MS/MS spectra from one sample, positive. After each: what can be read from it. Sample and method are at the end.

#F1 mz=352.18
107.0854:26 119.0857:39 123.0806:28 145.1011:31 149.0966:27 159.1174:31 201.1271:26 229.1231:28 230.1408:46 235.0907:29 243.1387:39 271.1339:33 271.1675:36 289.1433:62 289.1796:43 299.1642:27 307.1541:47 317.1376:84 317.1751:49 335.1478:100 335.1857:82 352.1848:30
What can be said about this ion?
Reads as calcium adduct ion (CaC17H30NO4+). Confidence 0.61. tR 394 s.

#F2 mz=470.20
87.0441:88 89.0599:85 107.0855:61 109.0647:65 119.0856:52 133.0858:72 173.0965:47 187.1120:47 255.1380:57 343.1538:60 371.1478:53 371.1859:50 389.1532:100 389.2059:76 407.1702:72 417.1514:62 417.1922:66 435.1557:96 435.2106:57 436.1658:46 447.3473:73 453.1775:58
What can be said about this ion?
By mass alone: 119.0856 C9H11+, 107.0855 C8H11+, 89.0599 C4H9O2+, 87.0441 C4H7O2+. Often a marker: 89.0599 (polyethylene glycol unit); isomers are possible. No confident formula. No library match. tR 362 s.

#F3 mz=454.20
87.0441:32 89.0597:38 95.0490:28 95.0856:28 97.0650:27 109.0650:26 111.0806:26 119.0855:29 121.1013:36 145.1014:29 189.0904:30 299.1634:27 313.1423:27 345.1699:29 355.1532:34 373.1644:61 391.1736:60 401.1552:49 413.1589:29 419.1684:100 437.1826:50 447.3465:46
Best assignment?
By mass alone: 145.1014 C11H13+, 121.1013 C9H13+, 119.0855 C9H11+, 111.0806 C7H11O+, 109.0650 C7H9O+, 97.0650 C6H9O+, 95.0856 C7H11+, 89.0597 C4H9O2+, 87.0441 C4H7O2+. Often a marker: 89.0597 (polyethylene glycol unit); isomers are possible. No confident formula. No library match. tR 367 s.

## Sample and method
Source given for the study: environmental samples
Instrument: Q Exactive
Preparation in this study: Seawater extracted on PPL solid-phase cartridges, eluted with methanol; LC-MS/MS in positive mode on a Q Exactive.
Material: seawater dissolved organic matter
Extract: PPL solid-phase extraction
Method: positive mode
Study: Marine DOM Hawaii K-Bay Survey
Accession: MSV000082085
